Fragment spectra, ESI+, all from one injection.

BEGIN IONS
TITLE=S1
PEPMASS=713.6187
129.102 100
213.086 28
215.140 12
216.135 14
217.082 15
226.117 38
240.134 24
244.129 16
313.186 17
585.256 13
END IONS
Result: Not annotated. RT = 223 s

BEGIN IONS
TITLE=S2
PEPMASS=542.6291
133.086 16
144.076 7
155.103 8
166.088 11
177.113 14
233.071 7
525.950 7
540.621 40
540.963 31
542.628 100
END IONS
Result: Small ions: 144.076 C5H10N3O2+. RT = 322 s

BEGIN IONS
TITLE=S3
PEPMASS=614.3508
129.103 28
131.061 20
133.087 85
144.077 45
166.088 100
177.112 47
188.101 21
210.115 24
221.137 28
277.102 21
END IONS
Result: Small ions: 129.103 C6H13N2O+. RT = 331 s

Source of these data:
Organism: Homo sapiens
Acquired on: maXis
Method: aqueous extract, maXis
Material: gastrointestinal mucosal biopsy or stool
Study: Human dataset
